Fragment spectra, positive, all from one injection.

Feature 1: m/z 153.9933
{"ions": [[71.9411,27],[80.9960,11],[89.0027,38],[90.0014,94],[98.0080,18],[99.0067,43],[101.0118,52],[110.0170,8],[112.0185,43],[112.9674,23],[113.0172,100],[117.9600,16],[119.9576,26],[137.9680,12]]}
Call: Likely inorganic or metal-containing ion. A better scan would help confirm this. Eluted at 5.7 min.

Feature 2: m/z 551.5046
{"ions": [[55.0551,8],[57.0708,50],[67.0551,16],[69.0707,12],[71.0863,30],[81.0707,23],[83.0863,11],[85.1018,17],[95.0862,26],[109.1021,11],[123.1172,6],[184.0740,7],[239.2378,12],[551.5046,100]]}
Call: Tentative composition C35H67O4+. Eluted at 5.7 min.
Peak assignments: 551.5046: precursor | 239.2378: C16H31O+ | 123.1172: C9H15+ | 109.1021: C8H13+ | 95.0862: C7H11+ | 85.1018: C6H13+ | 83.0863: C6H11+ | 81.0707: C6H9+ | 71.0863: C5H11+ | 69.0707: C5H9+ | 67.0551: C5H7+ | 57.0708: C4H9+ | 55.0551: C4H7+

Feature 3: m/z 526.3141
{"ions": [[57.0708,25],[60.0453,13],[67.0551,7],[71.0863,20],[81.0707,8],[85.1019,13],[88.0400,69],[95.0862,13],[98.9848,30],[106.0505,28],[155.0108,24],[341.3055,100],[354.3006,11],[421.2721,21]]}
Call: The ion is C24H49NO9P+. Class: Glycerophospholipids. Eluted at 5.7 min.
Peak assignments: 155.0108: C3H8O5P+ | 106.0505: C3H8NO3+ | 98.9848: H4O4P+ | 95.0862: C7H11+ | 88.0400: C3H6NO2+ | 85.1019: C6H13+ | 81.0707: C6H9+ | 71.0863: C5H11+ | 67.0551: C5H7+ | 60.0453: C2H6NO+ | 57.0708: C4H9+

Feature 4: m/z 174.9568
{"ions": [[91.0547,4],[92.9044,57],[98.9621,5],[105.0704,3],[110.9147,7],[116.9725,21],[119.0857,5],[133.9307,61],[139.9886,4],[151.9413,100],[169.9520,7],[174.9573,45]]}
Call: Likely inorganic or metal-containing ion. Eluted at 5.7 min.

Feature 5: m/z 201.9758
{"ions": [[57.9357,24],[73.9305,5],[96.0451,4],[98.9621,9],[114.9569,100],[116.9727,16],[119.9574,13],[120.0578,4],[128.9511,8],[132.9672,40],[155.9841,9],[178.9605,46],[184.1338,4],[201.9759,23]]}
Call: Likely inorganic or metal-containing ion. Eluted at 5.8 min.

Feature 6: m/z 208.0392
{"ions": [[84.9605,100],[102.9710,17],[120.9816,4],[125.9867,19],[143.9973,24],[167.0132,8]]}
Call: Likely calcium adduct ion: CaC7H10N3O2+. Eluted at 5.9 min.

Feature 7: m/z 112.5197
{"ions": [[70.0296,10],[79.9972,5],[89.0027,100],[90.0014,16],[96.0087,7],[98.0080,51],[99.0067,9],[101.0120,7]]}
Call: Unassigned. Eluted at 5.9 min.

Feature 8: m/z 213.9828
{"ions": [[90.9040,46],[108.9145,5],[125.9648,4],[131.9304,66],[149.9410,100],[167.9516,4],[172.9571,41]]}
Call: Likely inorganic or metal-containing ion. Eluted at 6.0 min.

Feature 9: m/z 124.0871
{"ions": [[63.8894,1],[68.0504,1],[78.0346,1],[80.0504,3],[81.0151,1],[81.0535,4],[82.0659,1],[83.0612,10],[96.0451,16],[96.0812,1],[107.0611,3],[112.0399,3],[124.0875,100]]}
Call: The ion is C6H10N3+. Eluted at 6.0 min.

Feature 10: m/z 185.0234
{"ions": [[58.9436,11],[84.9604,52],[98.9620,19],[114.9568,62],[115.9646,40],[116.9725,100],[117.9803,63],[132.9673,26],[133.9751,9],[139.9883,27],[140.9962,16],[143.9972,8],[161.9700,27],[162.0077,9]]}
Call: Likely inorganic or metal-containing ion. Eluted at 6.0 min.

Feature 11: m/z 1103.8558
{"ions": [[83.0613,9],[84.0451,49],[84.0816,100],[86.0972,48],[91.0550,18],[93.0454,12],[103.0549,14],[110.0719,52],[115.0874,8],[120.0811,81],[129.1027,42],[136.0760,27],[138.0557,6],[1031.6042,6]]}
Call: Fragments with one fitting formula: 138.0557 C7H8NO2+, 129.1027 C6H13N2O+, 120.0811 C8H10N+, 115.0874 C5H11N2O+, 110.0719 C5H8N3+, 103.0549 C8H7+, 93.0454 C5H5N2+, 91.0550 C7H7+, 86.0972 C5H12N+, 84.0816 C5H10N+, 84.0451 C4H6NO+, 83.0613 C4H7N2+. Often a marker: 120.0811 (phenylalanine immonium), 110.0719 (histidine immonium), 91.0550 (benzyl or tropylium); isomers are possible. Eluted at 6.0 min.

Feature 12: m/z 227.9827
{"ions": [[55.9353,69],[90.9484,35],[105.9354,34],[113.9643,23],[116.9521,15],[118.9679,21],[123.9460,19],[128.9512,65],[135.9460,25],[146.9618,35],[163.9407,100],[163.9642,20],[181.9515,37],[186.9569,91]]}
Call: Likely inorganic or metal-containing ion. Eluted at 6.1 min.

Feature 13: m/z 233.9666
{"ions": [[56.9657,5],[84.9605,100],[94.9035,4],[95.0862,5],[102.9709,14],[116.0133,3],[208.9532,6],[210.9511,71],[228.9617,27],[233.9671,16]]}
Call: Likely inorganic or metal-containing ion. Eluted at 6.1 min.

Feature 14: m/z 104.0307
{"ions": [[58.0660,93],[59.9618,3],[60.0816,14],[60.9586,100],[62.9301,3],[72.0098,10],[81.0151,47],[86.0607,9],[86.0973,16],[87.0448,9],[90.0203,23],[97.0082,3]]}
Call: No confident match or formula. Eluted at 6.2 min.

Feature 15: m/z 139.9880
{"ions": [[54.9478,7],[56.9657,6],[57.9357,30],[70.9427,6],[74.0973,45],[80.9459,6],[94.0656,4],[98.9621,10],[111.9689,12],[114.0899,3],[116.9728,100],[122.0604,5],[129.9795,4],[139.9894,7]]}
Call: Likely inorganic or metal-containing ion. Eluted at 6.2 min.

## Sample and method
Instrument: Q Exactive Plus
Study design: Spatial metabolomics of influenza A virus infection in mice. Systematically sectioned lung tissue and plasma from infected and uninfected mice were compared by LC-MS/MS to map metabolic perturbation across lung positions.
Run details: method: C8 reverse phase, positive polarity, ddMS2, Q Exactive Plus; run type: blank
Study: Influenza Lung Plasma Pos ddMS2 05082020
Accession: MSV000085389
